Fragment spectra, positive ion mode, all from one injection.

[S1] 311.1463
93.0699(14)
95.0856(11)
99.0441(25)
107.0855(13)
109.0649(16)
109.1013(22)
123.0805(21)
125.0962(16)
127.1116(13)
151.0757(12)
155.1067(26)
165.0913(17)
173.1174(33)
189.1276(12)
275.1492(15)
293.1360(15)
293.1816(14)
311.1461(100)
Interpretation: Best ion formula, uncertain: C14H24NaO6+. Retention 124 s.
Assigned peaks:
- 93.0699 C7H9+
- 95.0856 C7H11+
- 99.0441 C5H7O2+
- 107.0855 C8H11+
- 109.0649 C7H9O+
- 109.1013 C8H13+
- 123.0805 C8H11O+ (loss of C6H13NaO5)
- 125.0962 C8H13O+ (loss of C6H11NaO5)
- 127.1116 C8H15O+ (loss of C6H9NaO5)
- 151.0757 C9H11O2+ (loss of C5H13NaO4)
- 155.1067 C9H15O2+ (loss of C5H9NaO4)
- 165.0913 C10H13O2+ (loss of C4H11NaO4)
- 173.1174 C9H17O3+ (loss of C5H7NaO3)
- 189.1276 C13H17O+ (loss of CH7NaO5)
- 275.1492 C13H23O6+ (loss of CHNa)
- 293.1360 C14H22NaO5+ (loss of H2O)
- 311.1461 precursor

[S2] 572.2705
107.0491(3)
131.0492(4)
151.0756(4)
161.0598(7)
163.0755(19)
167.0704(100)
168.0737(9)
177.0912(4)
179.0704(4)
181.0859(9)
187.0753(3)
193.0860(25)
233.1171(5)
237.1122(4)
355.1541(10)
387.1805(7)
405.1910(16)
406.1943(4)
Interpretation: Tentatively Ssioriside, COc1cc(CC(CO)C(COC2OCC(O)C(O)C2O)Cc2cc(OC)c(O)c(OC)c2)cc(OC)c1O or a related isomer (C27H38O12, [M+NH4]+). Retention 132 s.
Assigned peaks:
- 131.0492 C9H7O+
- 151.0756 C9H11O2+
- 161.0598 C10H9O2+
- 163.0755 C10H11O2+
- 167.0704 C9H11O3+
- 179.0704 C10H11O3+
- 181.0859 C10H13O3+
- 193.0860 C11H13O3+
- 233.1171 C14H17O3+
- 405.1910 C22H29O7+ (loss of C5H13NO5)
Chance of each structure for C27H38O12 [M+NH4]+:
- Ssioriside, COc1cc(CC(CO)C(COC2OCC(O)C(O)C2O)Cc2cc(OC)c(O)c(OC)c2)cc(OC)c1O: 69%
- not listed: 31%

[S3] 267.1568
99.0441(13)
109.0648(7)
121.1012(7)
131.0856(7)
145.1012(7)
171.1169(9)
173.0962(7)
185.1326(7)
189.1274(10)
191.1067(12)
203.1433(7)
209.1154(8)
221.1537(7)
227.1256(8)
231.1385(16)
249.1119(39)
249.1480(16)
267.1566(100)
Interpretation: Best ion formula, uncertain: C13H24NaO4+. This scan alone may not settle the call. Retention 123 s.

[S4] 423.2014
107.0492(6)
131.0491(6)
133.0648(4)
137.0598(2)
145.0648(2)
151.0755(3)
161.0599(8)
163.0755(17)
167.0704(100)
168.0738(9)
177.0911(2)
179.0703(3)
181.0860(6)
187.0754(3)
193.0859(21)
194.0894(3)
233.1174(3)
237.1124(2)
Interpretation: Tentatively 5,5'-Dimethoxysecoisolariciresinol, COc1cc(CC(CO)C(CO)Cc2cc(OC)c(O)c(OC)c2)cc(OC)c1O (C22H30O8, [M+H]+). Retention 132 s.
Assigned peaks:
- 107.0492 C7H7O+
- 131.0491 C9H7O+
- 161.0599 C10H9O2+
- 163.0755 C10H11O2+
- 167.0704 C9H11O3+
- 181.0860 C10H13O3+
- 193.0859 C11H13O3+
Chance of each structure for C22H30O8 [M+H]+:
- 5,5'-Dimethoxysecoisolariciresinol, COc1cc(CC(CO)C(CO)Cc2cc(OC)c(O)c(OC)c2)cc(OC)c1O: 56%
- COc1cc(CC(O)C(O)CC(O)CCc2cc(OC)c(O)c(OC)c2)ccc1O: 4%
- not listed: 40%

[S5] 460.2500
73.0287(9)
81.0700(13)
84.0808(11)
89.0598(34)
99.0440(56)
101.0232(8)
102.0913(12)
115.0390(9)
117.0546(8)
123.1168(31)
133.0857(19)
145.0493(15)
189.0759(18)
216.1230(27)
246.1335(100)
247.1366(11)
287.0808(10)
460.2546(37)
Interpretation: By mass alone: 123.1168 C9H15+, 117.0546 C5H9O3+, 115.0390 C5H7O3+, 101.0232 C4H5O3+, 89.0598 C4H9O2+, 84.0808 C5H10N+, 81.0700 C6H9+, 73.0287 C3H5O2+. Commonly read as 89.0598 (polyethylene glycol unit), though other structures fit. Retention 120 s.

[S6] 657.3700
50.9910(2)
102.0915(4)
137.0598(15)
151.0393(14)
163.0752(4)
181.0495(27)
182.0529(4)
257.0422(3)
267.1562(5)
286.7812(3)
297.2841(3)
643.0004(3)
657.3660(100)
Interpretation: [M+Na]+ of C28H58O15, probably HO-PEG14-OH, OCCOCCOCCOCCOCCOCCOCCOCCOCCOCCOCCOCCOCCOCCO. This scan alone may not settle the call. Retention 131 s.
Assigned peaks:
- 137.0598 C8H9O2+
- 151.0393 C8H7O3+
- 163.0752 C10H11O2+
- 181.0495 C9H9O4+
- 657.3660 precursor
Chance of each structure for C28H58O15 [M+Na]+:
- HO-PEG14-OH, OCCOCCOCCOCCOCCOCCOCCOCCOCCOCCOCCOCCOCCOCCO: 72%
- not listed: 28%

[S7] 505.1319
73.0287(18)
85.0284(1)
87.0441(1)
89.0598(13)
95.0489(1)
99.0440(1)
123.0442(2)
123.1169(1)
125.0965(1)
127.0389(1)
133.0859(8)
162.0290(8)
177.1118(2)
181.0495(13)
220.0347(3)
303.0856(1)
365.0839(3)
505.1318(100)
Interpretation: Tentatively 4-Hydroxy-2-methoxyphenol 1-O-(6-O-syringoyl)glucoside, COc1cc(O)ccc1OC1OC(COC(=O)c2cc(OC)c(O)c(OC)c2)C(O)C(O)C1O or a related isomer (C22H26O12, [M+Na]+). Retention 128 s.
Assigned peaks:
- 73.0287 C3H5O2+
- 85.0284 C4H5O2+
- 87.0441 C4H7O2+
- 89.0598 C4H9O2+
- 95.0489 C6H7O+
- 99.0440 C5H7O2+
- 123.0442 C7H7O2+
- 123.1169 C9H15+
- 125.0965 C8H13O+
- 127.0389 C6H7O3+
- 133.0859 C6H13O3+
- 162.0290 C7H7NaO3+•
- 177.1118 C8H17O4+
- 181.0495 C9H9O4+
- 220.0347 C9H9NaO5+•
- 365.0839 C15H18NaO9+ (loss of C7H8O3)
- 505.1318 precursor
Chance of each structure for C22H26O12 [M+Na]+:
- 4-Hydroxy-2-methoxyphenol 1-O-(6-O-syringoyl)glucoside, COc1cc(O)ccc1OC1OC(COC(=O)c2cc(OC)c(O)c(OC)c2)C(O)C(O)C1O: 18%
- COc1cc(OC2OC(COC(=O)c3cc(OC)c(O)c(OC)c3)C(O)C(O)C2O)ccc1O: 12%
- not listed: 70%

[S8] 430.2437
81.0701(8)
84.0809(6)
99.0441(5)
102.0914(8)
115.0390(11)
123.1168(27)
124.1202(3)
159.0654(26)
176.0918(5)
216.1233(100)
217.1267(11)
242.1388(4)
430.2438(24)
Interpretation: [M+H]+ of C21H35NO8, probably COC(=O)CCC(=O)OCCN1C(C)(C)CC(OC(=O)CCC(=O)OC)CC1(C)C. Retention 132 s.
Assigned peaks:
- 81.0701 C6H9+
- 84.0809 C5H10N+ tetrahydropyridinium (piperidine type)
- 99.0441 C5H7O2+
- 102.0914 C5H12NO+
- 115.0390 C5H7O3+ (*C(=O)CCC(=O)OC)
- 123.1168 C9H15+
- 159.0654 C7H11O4+ (*CCOC(=O)CCC(=O)OC)
- 176.0918 C7H14NO4+
- 216.1233 C10H18NO4+
- 242.1388 C12H20NO4+ (loss of C9H16O4)
- 430.2438 precursor
Chance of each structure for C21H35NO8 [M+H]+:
- COC(=O)CCC(=O)OCCN1C(C)(C)CC(OC(=O)CCC(=O)OC)CC1(C)C: 78%
- not listed: 22%

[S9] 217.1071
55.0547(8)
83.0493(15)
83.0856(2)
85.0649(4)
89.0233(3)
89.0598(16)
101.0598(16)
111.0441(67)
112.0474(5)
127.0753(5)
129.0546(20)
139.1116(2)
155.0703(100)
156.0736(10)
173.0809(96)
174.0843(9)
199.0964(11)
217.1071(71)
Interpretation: Tentatively Lactone G (AA-DEG), O=C1CCCCC(=O)OCCOCCO1 (C10H16O5, [M+H]+). Retention 125 s.
Assigned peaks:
- 55.0547 C4H7+ (loss of C6H10O5)
- 83.0493 C5H7O+ (loss of C5H10O4)
- 89.0598 C4H9O2+ (loss of C6H8O3)
- 101.0598 C5H9O2+ (loss of C5H8O3)
- 111.0441 C6H7O2+ (loss of C4H10O3)
- 127.0753 C7H11O2+ (loss of C3H6O3)
- 129.0546 C6H9O3+ (loss of C4H8O2)
- 155.0703 C8H11O3+ (loss of C2H6O2)
- 173.0809 C8H13O4+ (loss of C2H4O)
- 199.0964 C10H15O4+ (loss of H2O)
- 217.1071 precursor
Chance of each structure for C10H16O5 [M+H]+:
- Lactone G (AA-DEG), O=C1CCCCC(=O)OCCOCCO1: 63%
- not listed: 37%

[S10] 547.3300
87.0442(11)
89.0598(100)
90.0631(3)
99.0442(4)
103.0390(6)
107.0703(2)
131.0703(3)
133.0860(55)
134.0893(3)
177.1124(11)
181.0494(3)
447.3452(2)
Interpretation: [M+H]+ of C24H50O13, probably dodecaethylene glycol, OCCOCCOCCOCCOCCOCCOCCOCCOCCOCCOCCOCCO. Retention 125 s.
Assigned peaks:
- 87.0442 C4H7O2+
- 89.0598 C4H9O2+ (*CCOCCO)
- 103.0390 C4H7O3+
- 133.0860 C6H13O3+ (*CCOCCOCCO)
- 177.1124 C8H17O4+ (*CCOCCOCCOCCO)
Chance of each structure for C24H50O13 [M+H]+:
- dodecaethylene glycol, OCCOCCOCCOCCOCCOCCOCCOCCOCCOCCOCCOCCO: 83%
- not listed: 17%

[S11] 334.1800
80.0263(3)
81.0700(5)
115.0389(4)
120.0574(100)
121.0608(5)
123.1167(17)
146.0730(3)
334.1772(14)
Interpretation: Likely formula C16H28ClNO4 ([M+H]+, ion C16H29ClNO4+). Retention 120 s.
Assigned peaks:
- 81.0700 C6H9+
- 120.0574 C5H11ClN+
- 123.1167 C9H15+
- 334.1772 precursor
Chance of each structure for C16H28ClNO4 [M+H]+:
- CC1(C)CC(OC(=O)CCCC(=O)O)CC(C)(C)N1CCCl (in silico): 14%
- not listed: 86%

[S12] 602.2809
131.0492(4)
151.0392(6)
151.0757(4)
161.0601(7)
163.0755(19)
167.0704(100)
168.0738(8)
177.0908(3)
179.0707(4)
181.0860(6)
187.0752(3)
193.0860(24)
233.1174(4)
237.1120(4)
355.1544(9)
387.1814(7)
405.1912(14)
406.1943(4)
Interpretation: Tentatively COc1cc(CC(CO)C(COC2OC(CO)C(O)C(O)C2O)Cc2cc(OC)c(O)c(OC)c2)cc(OC)c1O or a related isomer (C28H40O13, [M+NH4]+). Retention 125 s.
Assigned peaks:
- 131.0492 C9H7O+
- 151.0392 C8H7O3+
- 151.0757 C9H11O2+
- 161.0601 C10H9O2+
- 163.0755 C10H11O2+
- 167.0704 C9H11O3+
- 179.0707 C10H11O3+
- 181.0860 C10H13O3+
- 193.0860 C11H13O3+
- 233.1174 C14H17O3+
- 237.1120 C13H17O4+
- 405.1912 C22H29O7+ (loss of C6H15NO6)
Chance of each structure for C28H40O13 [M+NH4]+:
- COc1cc(CC(CO)C(COC2OC(CO)C(O)C(O)C2O)Cc2cc(OC)c(O)c(OC)c2)cc(OC)c1O: 23%
- COCC(Cc1cc(OC)c(O)c(OC)c1)C(COC1OC(CO)C(O)C(O)C1O)Cc1cc(O)c(O)c(OC)c1: 4%
- COc1cc(CC(CO)C(CO)Cc2cc(OC)c(OC3OC(CO)C(O)C(O)C3O)c(OC)c2)cc(OC)c1O: 3%
- not listed: 70%

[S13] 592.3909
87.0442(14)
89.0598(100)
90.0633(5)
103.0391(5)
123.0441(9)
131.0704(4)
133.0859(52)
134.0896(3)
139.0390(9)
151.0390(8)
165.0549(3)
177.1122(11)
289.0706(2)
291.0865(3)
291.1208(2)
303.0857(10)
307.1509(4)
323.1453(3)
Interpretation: Likely formula C26H54O13 ([M+NH4]+, ion C26H58NO13+). Retention 126 s.
Assigned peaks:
- 87.0442 C4H7O2+
- 89.0598 C4H9O2+
- 103.0391 C4H7O3+
- 123.0441 C7H7O2+
- 133.0859 C6H13O3+
- 139.0390 C7H7O3+
- 151.0390 C8H7O3+
- 177.1122 C8H17O4+
Chance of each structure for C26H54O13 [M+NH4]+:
- CCOCCOCCOCCOCCOCCOCCOCCOCCOCCOCCOCCOCCO: 30%
- OCCOCCOCCOCCOCCOCCCCOCCOCCOCCOCCOCCOCCO: 5%
- not listed: 65%

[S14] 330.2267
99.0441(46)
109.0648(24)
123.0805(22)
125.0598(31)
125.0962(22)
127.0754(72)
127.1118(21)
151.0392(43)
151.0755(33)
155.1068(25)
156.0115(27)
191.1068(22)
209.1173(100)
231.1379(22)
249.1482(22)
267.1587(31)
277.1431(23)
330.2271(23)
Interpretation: Best ion formula, uncertain: C17H32NO5+. Retention 128 s.
Assigned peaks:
- 99.0441 C5H7O2+
- 109.0648 C7H9O+
- 123.0805 C8H11O+
- 125.0598 C7H9O2+
- 125.0962 C8H13O+
- 127.0754 C7H11O2+
- 127.1118 C8H15O+
- 151.0392 C8H7O3+ (loss of C9H25NO2)
- 151.0755 C9H11O2+ (loss of C8H21NO3)
- 155.1068 C9H15O2+ (loss of C8H17NO3)
- 231.1379 C15H19O2+ (loss of C2H13NO3)
- 249.1482 C15H21O3+ (loss of C2H11NO2)
- 267.1587 C15H23O4+ (loss of C2H9NO)
- 330.2271 precursor

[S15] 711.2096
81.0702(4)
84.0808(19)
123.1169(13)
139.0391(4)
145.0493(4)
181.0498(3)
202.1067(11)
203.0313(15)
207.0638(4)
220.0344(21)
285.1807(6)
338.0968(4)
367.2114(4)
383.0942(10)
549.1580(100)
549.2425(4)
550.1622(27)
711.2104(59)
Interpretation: Neutral losses: C6H10O5 to 549.1580. By mass alone: 123.1169 C9H15+, 84.0808 C5H10N+. Commonly read as 84.0808 (lysine or pipecolate immonium), though other structures fit. Retention 123 s.

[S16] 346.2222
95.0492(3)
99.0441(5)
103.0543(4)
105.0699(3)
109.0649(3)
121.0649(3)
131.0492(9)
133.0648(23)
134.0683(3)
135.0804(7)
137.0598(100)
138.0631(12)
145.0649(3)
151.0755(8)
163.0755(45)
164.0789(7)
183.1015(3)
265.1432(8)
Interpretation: Likely formula C17H28O6 ([M+NH4]+, ion C17H32NO6+). Retention 130 s.
Assigned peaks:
- 99.0441 C5H7O2+
- 131.0492 C9H7O+
- 133.0648 C9H9O+
- 135.0804 C9H11O+
- 137.0598 C8H9O2+
- 151.0755 C9H11O2+ (loss of C8H21NO4)
- 163.0755 C10H11O2+ (loss of C7H21NO4)
- 265.1432 C15H21O4+ (loss of C2H11NO2)

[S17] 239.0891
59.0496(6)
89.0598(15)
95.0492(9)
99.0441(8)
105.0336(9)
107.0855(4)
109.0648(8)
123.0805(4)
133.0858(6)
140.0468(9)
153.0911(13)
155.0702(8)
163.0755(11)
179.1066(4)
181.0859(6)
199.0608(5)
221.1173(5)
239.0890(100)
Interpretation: Best ion formula, uncertain: C10H16NaO5+. The call may need more than this one scan. Retention 126 s.
Assigned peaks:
- 59.0496 C3H7O+ (loss of C7H9NaO4)
- 89.0598 C4H9O2+ (loss of C6H7NaO3)
- 95.0492 C6H7O+ (loss of C4H9NaO4)
- 99.0441 C5H7O2+ (loss of C5H9NaO3)
- 105.0336 C7H5O+ (loss of C3H11NaO4)
- 107.0855 C8H11+ (loss of C2H5NaO5)
- 109.0648 C7H9O+ (loss of C3H7NaO4)
- 123.0805 C8H11O+ (loss of C2H5NaO4)
- 133.0858 C6H13O3+ (loss of C4H3NaO2)
- 140.0468 C7H8O3+•
- 153.0911 C9H13O2+ (loss of CH3NaO3)
- 155.0702 C8H11O3+ (loss of C2H5NaO2)
- 163.0755 C10H11O2+ (loss of H5NaO3)
- 181.0859 C10H13O3+ (loss of H3NaO2)
- 239.0890 precursor

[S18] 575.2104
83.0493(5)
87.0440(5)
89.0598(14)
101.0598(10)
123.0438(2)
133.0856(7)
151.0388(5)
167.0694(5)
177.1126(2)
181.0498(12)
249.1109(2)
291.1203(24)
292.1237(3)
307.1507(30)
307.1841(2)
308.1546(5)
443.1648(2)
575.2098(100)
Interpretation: [M+Na]+ of C27H36O12; probably Lyoniside, COc1cc(C2c3c(cc(OC)c(O)c3OC)CC(CO)C2COC2OCC(O)C(O)C2O)cc(OC)c1O or a near isomer. Retention 127 s.
Assigned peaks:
- 83.0493 C5H7O+
- 87.0440 C4H7O2+
- 89.0598 C4H9O2+
- 101.0598 C5H9O2+
- 123.0438 C7H7O2+
- 133.0856 C6H13O3+
- 151.0388 C8H7O3+
- 167.0694 C9H11O3+
- 177.1126 C8H17O4+
- 181.0498 C9H9O4+
- 291.1203 C14H20NaO5+
- 307.1507 C15H24NaO5+
- 575.2098 precursor
Chance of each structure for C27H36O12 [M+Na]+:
- Lyoniside, COc1cc(C2c3c(cc(OC)c(O)c3OC)CC(CO)C2COC2OCC(O)C(O)C2O)cc(OC)c1O: 36%
- not listed: 64%

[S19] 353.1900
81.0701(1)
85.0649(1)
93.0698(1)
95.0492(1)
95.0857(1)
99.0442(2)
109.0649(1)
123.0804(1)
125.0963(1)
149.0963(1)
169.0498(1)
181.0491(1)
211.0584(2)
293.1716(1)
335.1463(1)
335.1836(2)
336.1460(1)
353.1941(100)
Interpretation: Best ion formula, uncertain: C17H30NaO6+. Retention 125 s.
Assigned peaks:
- 81.0701 C6H9+
- 85.0649 C5H9O+
- 93.0698 C7H9+
- 95.0492 C6H7O+
- 95.0857 C7H11+
- 99.0442 C5H7O2+
- 109.0649 C7H9O+
- 123.0804 C8H11O+
- 125.0963 C8H13O+
- 149.0963 C10H13O+
- 169.0498 C8H9O4+ (loss of C9H21NaO2)
- 181.0491 C9H9O4+ (loss of C8H21NaO2)
- 211.0584 C8H12NaO5+ (loss of C9H18O)
- 293.1716 C15H26NaO4+ (loss of C2H4O2)
- 335.1836 C17H28NaO5+ (loss of H2O)
- 353.1941 precursor

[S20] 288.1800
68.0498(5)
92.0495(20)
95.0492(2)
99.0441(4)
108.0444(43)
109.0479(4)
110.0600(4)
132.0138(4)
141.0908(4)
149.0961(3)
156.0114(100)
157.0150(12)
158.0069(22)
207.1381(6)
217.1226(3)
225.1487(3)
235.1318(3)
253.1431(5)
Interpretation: Best ion formula, uncertain: C14H26NO5+. This scan alone may not settle the call. Retention 129 s.

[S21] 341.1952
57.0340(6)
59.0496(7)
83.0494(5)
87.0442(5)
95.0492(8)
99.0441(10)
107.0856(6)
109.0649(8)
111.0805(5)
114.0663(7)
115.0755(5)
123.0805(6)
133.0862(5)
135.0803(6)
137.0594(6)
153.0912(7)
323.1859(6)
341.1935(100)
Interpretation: Composition C18H29O6+; not identified further. This scan alone may not settle the call. Retention 124 s.
Assigned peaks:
- 57.0340 C3H5O+
- 59.0496 C3H7O+
- 83.0494 C5H7O+
- 87.0442 C4H7O2+
- 95.0492 C6H7O+
- 99.0441 C5H7O2+
- 107.0856 C8H11+
- 109.0649 C7H9O+
- 111.0805 C7H11O+
- 115.0755 C6H11O2+
- 123.0805 C8H11O+
- 133.0862 C6H13O3+
- 135.0803 C9H11O+
- 137.0594 C8H9O2+
- 153.0912 C9H13O2+ (loss of C9H16O4)
- 323.1859 C18H27O5+ (loss of H2O)
- 341.1935 precursor

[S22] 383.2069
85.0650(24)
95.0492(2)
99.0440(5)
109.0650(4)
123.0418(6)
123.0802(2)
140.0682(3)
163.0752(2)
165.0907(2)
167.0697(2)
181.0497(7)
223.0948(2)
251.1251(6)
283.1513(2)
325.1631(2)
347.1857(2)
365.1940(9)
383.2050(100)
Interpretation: No annotation. Retention 126 s.

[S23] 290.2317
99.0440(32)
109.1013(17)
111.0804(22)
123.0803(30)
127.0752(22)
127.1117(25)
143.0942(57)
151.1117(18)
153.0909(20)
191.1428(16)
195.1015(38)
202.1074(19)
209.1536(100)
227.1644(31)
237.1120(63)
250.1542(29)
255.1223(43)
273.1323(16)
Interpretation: Best ion formula, uncertain: C15H32NO4+. Retention 121 s.
Assigned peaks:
- 99.0440 C5H7O2+ (loss of C10H25NO2)
- 109.1013 C8H13+ (loss of C7H19NO4)
- 111.0804 C7H11O+ (loss of C8H21NO3)
- 123.0803 C8H11O+ (loss of C7H21NO3)
- 127.0752 C7H11O2+ (loss of C8H21NO2)
- 127.1117 C8H15O+ (loss of C7H17NO3)
- 151.1117 C10H15O+ (loss of C5H17NO3)
- 153.0909 C9H13O2+ (loss of C6H19NO2)
- 191.1428 C13H19O+ (loss of C2H13NO3)
- 209.1536 C13H21O2+ (loss of C2H11NO2)
- 227.1644 C13H23O3+ (loss of C2H9NO)

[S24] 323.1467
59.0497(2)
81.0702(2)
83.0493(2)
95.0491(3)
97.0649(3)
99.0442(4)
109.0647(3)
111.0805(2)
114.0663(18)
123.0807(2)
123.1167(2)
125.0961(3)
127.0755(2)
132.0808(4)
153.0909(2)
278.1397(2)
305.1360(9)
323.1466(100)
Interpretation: Best ion formula, uncertain: C15H24NaO6+. This scan alone may not settle the call. Retention 124 s.
Assigned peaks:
- 59.0497 C3H7O+
- 81.0702 C6H9+
- 83.0493 C5H7O+
- 95.0491 C6H7O+
- 97.0649 C6H9O+
- 99.0442 C5H7O2+
- 109.0647 C7H9O+
- 111.0805 C7H11O+
- 123.0807 C8H11O+
- 123.1167 C9H15+
- 125.0961 C8H13O+ (loss of C7H11NaO5)
- 127.0755 C7H11O2+ (loss of C8H13NaO4)
- 153.0909 C9H13O2+ (loss of C6H11NaO4)
- 305.1360 C15H22NaO5+ (loss of H2O)
- 323.1466 precursor

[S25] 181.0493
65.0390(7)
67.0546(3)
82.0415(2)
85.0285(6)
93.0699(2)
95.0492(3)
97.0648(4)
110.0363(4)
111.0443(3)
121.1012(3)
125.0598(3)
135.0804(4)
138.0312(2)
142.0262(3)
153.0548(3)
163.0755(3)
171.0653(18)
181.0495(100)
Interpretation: Tentatively Syringic acid, COc1cc(C(=O)O)cc(OC)c1O (C9H10O5, [M+H-H2O]+). Retention 127 s.
Assigned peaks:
- 65.0390 C5H5+ (loss of C4H4O4)
- 67.0546 C5H7+ (loss of C4H2O4)
- 85.0285 C4H5O2+ (loss of C5H4O2)
- 93.0699 C7H9+ (loss of C2O4)
- 95.0492 C6H7O+ (loss of C3H2O3)
- 97.0648 C6H9O+ (loss of C3O3)
- 110.0363 C6H6O2+•
- 111.0443 C6H7O2+ (loss of C3H2O2)
- 125.0598 C7H9O2+ (loss of C2O2)
- 138.0312 C7H6O3+•
- 142.0262 C6H6O4+•
- 153.0548 C8H9O3+ (loss of CO)
- 181.0495 precursor
Chance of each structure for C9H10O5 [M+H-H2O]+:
- Syringic acid, COc1cc(C(=O)O)cc(OC)c1O: 57%
- 3-Hydroxy-4,5-dimethoxybenzoic acid, COc1cc(C(=O)O)cc(O)c1OC: 5%
- not listed: 38%

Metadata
Species: Homo sapiens
Mass spectrometer: Q Exactive
Study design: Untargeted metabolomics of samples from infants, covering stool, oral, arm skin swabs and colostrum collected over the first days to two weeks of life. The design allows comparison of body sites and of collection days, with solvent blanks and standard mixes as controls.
Sample metadata: time: day 1; method: C18 reverse phase, positive ESI, Q Exactive; extract: ethanol-water (9:1); material: oral cavity swab
Accession: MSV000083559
